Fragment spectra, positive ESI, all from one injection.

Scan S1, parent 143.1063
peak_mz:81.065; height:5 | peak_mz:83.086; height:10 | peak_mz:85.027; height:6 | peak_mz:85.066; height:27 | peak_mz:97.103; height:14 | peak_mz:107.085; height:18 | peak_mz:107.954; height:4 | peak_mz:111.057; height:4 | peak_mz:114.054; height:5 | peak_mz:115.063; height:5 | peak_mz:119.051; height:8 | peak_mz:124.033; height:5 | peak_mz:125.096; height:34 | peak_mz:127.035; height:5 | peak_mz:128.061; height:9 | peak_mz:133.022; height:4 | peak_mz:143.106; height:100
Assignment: Ion C8H15O2+, likely [M+H]+ of C8H14O2; structure open. This scan alone may not settle the call. Confidence 0.74. Observed at 45 s.

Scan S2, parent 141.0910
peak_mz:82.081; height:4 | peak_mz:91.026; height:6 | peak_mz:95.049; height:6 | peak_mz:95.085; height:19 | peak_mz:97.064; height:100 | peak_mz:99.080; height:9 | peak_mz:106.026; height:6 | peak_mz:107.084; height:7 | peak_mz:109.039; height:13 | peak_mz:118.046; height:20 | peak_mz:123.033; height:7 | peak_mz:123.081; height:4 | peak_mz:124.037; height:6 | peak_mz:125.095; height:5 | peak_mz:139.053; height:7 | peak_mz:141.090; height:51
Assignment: Ion C8H13O2+, likely [M+H]+ of C8H12O2; structure open. This scan alone may not settle the call. Confidence 0.75. Observed at 59 s.

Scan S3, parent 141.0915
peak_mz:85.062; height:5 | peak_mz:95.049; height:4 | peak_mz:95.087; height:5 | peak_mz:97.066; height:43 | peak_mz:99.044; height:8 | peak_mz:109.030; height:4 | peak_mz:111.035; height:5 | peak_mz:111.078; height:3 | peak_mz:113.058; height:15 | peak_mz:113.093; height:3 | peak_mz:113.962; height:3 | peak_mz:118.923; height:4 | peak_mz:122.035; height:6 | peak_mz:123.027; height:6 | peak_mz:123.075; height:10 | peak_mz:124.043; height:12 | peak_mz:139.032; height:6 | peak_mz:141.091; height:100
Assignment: Composition C8H13O2+; not identified further. This scan alone may not settle the call. Observed at 34 s.

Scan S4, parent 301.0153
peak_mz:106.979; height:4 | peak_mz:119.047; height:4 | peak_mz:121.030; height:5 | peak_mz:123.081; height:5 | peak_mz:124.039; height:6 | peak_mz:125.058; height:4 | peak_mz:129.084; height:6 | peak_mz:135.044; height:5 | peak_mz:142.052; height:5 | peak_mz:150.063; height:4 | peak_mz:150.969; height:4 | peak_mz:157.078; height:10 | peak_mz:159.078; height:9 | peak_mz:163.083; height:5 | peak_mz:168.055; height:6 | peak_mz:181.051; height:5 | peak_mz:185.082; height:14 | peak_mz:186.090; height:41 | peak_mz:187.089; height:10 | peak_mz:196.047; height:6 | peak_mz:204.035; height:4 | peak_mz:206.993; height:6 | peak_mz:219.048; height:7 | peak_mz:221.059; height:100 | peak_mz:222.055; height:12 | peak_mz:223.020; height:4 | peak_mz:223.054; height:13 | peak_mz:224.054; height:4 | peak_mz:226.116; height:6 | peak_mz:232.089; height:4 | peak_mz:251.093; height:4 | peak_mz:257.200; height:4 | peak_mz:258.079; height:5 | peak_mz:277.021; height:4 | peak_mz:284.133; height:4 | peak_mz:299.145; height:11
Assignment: Tentative composition C10H10ClN4O3S+. Confidence 0.57. Observed at 39 s.

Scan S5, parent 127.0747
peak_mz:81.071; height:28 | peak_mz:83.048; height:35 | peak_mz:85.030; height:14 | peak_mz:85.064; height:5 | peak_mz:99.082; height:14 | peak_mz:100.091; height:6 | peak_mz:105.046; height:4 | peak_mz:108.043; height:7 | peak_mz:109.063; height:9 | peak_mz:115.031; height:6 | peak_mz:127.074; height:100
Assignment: Composition C7H11O2+; not identified further. This scan alone may not settle the call. Observed at 35 s.

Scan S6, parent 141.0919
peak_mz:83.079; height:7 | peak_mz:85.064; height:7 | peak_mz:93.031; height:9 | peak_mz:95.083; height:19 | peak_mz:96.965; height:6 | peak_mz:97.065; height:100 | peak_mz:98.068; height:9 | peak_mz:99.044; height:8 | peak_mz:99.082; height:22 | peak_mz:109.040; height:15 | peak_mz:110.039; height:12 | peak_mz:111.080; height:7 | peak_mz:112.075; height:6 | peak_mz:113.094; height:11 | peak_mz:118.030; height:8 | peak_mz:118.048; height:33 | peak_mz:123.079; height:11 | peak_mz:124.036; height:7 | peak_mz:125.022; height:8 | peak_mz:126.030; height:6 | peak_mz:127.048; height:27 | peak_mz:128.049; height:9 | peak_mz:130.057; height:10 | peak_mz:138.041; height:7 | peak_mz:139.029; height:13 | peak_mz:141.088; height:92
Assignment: Mass differences fit C2H2O to 99.082. Low-mass fragments fit 99.044 C5H7O2+, 97.065 C6H9O+. Observed at 58 s.

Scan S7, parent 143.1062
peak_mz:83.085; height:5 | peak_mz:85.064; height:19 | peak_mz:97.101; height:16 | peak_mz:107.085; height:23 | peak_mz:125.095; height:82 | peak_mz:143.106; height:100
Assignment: Ion C8H15O2+, likely [M+H]+ of C8H14O2; structure open. This scan alone may not settle the call. Confidence 0.88. Observed at 55 s.
Ranked candidates for C8H14O2 [M+H]+: gamma-Octanolactone, CCCCC1CCC(=O)O1 0.08; 3,6-Octanedione, CCC(=O)CCC(=O)CC 0.03; 6-methylheptane-2,5-dione, CC(=O)CCC(=O)C(C)C 0.03; 3-methylheptane-2,6-dione, CC(=O)CCC(C)C(C)=O 0.03; 2,5-Octanedione, CCCC(=O)CCC(C)=O 0.03; not listed 0.80

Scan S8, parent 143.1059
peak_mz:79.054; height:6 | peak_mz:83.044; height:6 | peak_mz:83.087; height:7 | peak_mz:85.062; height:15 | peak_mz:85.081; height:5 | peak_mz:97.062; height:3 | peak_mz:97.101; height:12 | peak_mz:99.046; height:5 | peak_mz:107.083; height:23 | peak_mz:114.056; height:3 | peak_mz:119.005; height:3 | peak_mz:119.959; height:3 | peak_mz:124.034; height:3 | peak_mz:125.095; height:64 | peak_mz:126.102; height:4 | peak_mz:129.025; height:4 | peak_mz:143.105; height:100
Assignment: Ion C8H15O2+, likely [M+H]+ of C8H14O2; structure open. This scan alone may not settle the call. Confidence 0.71. Observed at 45 s.

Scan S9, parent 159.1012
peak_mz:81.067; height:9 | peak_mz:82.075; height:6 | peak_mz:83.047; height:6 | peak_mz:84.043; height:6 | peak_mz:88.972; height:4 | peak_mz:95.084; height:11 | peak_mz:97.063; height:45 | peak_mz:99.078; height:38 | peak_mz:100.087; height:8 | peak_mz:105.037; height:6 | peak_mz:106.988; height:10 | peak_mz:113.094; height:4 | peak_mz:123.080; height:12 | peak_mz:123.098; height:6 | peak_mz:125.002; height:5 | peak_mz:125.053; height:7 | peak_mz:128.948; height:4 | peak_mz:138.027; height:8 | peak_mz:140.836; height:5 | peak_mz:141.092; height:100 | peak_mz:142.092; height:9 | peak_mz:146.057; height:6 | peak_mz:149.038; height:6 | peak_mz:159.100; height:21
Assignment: Ion C8H15O3+, likely [M+H]+ of C8H14O3; structure open. This scan alone may not settle the call. Confidence 0.82. Observed at 59 s.

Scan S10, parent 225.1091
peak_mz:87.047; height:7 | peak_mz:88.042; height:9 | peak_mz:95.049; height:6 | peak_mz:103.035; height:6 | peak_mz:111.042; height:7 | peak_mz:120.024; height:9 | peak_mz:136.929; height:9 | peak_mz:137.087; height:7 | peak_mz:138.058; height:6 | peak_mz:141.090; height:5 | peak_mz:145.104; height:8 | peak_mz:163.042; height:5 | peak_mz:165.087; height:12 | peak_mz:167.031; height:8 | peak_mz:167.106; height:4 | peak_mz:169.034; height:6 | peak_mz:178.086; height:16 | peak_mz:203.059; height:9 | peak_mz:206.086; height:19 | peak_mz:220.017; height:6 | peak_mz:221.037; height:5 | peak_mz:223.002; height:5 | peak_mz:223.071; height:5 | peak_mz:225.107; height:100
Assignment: Mass differences fit C2H4O2 to 165.087. Observed at 39 s.

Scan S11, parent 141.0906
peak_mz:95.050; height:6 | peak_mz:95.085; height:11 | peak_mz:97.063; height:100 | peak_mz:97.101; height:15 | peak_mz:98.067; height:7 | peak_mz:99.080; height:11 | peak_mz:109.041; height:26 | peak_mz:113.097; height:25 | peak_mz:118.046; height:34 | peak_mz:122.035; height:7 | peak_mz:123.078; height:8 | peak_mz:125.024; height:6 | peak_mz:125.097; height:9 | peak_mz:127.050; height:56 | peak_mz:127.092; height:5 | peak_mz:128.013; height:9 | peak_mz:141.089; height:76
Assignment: Mass differences fit C2H2O to 99.080, CO2 to 97.101, CH2O2 to 95.085. Low-mass fragments fit 99.080 C6H11O+, 97.101 C7H13+, 95.050 C6H7O+. Observed at 56 s.

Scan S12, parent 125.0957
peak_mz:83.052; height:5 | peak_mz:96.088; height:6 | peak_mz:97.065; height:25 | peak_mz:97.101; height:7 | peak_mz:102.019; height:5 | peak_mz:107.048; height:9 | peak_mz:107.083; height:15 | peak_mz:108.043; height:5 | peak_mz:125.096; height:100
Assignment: Composition C8H13O+; not identified further. This scan alone may not settle the call. Observed at 47 s.

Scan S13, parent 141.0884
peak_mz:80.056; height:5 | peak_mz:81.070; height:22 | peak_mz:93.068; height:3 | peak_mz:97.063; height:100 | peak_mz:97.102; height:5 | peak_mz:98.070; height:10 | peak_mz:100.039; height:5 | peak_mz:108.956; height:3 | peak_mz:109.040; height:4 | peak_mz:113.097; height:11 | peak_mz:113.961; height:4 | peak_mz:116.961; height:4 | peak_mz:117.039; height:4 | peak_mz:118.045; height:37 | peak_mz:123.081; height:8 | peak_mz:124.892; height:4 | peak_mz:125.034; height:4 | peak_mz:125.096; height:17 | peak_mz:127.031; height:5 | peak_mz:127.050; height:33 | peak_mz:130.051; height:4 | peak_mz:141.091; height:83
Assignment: Unassigned. Observed at 57 s.

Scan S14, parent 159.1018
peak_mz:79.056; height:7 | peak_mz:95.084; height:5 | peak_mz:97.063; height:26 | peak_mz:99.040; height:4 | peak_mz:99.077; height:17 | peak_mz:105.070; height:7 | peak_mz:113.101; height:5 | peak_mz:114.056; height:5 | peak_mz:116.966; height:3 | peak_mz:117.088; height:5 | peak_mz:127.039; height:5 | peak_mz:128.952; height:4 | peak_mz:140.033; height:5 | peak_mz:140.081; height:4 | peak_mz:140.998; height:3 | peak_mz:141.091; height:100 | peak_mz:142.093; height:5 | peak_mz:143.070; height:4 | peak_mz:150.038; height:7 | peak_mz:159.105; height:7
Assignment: Ion C8H15O3+, likely [M+H]+ of C8H14O3; structure open. This scan alone may not settle the call. Confidence 0.82. Observed at 55 s.

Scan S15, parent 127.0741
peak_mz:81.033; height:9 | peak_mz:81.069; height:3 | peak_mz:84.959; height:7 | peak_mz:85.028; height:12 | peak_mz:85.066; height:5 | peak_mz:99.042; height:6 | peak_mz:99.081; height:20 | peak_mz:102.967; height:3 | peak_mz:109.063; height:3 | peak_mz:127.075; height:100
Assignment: Tentative composition C7H11O2+. Observed at 34 s.
